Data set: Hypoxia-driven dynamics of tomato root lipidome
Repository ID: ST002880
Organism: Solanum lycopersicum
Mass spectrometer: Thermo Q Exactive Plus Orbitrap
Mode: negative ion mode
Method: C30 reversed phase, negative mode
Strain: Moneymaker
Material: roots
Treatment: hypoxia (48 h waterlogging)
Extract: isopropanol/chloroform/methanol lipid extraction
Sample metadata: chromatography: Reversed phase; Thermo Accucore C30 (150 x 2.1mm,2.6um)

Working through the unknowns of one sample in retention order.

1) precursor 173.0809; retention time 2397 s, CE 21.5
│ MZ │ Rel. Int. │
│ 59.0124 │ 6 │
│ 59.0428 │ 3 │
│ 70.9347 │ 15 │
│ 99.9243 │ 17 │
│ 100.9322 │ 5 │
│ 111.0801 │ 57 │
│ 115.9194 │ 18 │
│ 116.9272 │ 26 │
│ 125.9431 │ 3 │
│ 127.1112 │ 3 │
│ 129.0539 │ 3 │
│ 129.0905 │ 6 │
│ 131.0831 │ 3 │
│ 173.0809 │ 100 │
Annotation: Reads as inorganic or metal-containing ion. A better scan would help confirm this. Confidence 0.78.

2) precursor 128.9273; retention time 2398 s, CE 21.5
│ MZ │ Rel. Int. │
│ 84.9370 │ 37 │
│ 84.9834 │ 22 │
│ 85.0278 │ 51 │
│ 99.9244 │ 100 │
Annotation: Reads as inorganic or metal-containing ion. Confidence 0.80. The spectrum may be mixed.

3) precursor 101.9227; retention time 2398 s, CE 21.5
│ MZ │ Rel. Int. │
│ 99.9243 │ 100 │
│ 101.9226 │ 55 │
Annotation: Reads as inorganic or metal-containing ion. A better scan would help confirm this. Confidence 0.78. The spectrum may be mixed.

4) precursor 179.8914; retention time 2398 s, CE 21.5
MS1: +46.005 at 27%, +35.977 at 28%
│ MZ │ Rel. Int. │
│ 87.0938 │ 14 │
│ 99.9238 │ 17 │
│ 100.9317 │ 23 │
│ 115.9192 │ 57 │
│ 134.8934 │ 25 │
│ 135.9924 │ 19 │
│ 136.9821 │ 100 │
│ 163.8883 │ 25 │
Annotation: Reads as inorganic or metal-containing ion. Confidence 0.80.

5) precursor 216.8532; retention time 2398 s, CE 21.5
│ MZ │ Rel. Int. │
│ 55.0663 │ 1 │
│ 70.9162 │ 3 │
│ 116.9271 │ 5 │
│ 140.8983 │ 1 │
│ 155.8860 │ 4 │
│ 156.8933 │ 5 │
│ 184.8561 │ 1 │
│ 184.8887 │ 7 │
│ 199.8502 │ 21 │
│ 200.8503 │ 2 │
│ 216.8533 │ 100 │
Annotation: Reads as inorganic or metal-containing ion. Confidence 0.80.

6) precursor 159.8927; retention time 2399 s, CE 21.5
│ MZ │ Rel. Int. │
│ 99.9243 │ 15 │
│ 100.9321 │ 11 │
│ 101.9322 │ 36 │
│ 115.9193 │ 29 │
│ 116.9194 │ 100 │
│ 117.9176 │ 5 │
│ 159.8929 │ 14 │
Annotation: Reads as inorganic or metal-containing ion. Confidence 0.80. The spectrum may be mixed.

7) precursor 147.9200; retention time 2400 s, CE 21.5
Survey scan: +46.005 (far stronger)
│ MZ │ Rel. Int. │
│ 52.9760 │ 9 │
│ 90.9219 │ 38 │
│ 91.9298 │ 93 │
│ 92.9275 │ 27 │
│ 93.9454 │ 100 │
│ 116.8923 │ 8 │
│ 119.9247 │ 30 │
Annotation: Reads as inorganic or metal-containing ion. Confidence 0.80.

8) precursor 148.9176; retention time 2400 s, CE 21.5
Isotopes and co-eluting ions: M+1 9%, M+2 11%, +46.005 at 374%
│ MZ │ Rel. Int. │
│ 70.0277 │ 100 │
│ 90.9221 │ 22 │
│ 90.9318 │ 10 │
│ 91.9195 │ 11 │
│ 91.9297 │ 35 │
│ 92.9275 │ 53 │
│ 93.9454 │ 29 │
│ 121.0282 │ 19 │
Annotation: Reads as inorganic or metal-containing ion. A better scan would help confirm this. Confidence 0.78.
